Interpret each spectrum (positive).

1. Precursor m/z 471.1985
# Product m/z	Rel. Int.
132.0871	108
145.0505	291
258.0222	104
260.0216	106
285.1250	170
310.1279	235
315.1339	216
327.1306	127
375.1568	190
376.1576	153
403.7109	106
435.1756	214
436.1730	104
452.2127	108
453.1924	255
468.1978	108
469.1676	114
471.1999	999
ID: Precursor loses 2 H2O to 435.1756. RT = 1.2 min

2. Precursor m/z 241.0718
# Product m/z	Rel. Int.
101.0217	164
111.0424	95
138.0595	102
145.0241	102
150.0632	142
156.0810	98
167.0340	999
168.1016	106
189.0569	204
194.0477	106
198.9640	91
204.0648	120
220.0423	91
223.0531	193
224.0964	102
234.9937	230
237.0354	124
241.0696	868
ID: Best ion formula, uncertain: C11H13O6+. RT = 1.5 min

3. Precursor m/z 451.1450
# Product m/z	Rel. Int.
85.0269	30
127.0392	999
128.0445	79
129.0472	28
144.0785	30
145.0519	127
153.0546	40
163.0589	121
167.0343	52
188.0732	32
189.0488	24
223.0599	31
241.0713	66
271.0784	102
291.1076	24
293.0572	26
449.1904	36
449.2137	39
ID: Best ion formula, uncertain: C18H27O13+. RT = 1.6 min.
Assigned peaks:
  241.0713 C11H13O6+
  167.0343 C8H7O4+
  127.0392 C6H7O3+
Structure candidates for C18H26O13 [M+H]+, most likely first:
  Cc1occc(=O)c1OC1OC(CO)C(OC2OC(CO)C(O)C(O)C2O)C(O)C1O 0.14
  Cc1occc(=O)c1OC1OC(CO)C(O)C(OCC2OC(O)C(O)C(O)C2O)C1O 0.03
  something else 0.83

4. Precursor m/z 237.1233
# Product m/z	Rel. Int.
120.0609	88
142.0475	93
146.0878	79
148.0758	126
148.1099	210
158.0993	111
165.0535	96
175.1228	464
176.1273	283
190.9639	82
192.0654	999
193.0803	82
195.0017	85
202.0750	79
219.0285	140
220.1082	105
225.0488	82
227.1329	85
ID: Ion C12H17N2O3+, likely [M+H]+ of C12H16N2O3; structure open. RT = 1.6 min.
Assigned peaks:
  192.0654 C10H10NO3+ (C2H7N lost)
  175.1228 C11H15N2+ (CH2O3 lost)
  148.0758 C9H10NO+ (C3H7NO2 lost)

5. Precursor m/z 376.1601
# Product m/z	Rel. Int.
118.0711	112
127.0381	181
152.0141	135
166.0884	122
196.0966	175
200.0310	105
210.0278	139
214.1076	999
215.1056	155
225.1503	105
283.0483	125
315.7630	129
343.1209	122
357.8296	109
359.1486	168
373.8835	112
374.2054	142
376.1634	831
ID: Precursor loses C6H10O5 to 214.1076, C6H12O6 to 196.0966. RT = 1.7 min

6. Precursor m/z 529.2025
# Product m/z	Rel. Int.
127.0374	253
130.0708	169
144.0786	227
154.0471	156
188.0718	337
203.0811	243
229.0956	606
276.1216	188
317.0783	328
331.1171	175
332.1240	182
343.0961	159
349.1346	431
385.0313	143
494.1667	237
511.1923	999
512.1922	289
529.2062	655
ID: Precursor loses H2O to 511.1923, H2O + NH3 to 494.1667. RT = 2.1 min

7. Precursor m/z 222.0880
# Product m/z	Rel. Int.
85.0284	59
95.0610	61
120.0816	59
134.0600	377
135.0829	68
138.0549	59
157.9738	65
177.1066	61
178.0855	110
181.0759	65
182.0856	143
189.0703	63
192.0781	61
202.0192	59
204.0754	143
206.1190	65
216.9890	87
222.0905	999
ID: Precursor loses CH2O to 192.0781. By mass alone: 120.0816 C8H10N+, 95.0610 C5H7N2+, 85.0284 C4H5O2+. RT = 2.2 min

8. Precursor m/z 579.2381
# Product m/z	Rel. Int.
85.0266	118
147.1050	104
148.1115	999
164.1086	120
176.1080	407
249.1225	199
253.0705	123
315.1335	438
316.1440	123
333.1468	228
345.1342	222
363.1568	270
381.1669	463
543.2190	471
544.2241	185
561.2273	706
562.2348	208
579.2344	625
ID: Precursor loses H2O to 561.2273, 2 H2O to 543.2190. By mass alone: 164.1086 C10H14NO+. RT = 2.3 min

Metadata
Organism or sample type: Mus musculus
Mass spectrometer: maXis
Material: liver
Treatment: saline, Streptococcus
Data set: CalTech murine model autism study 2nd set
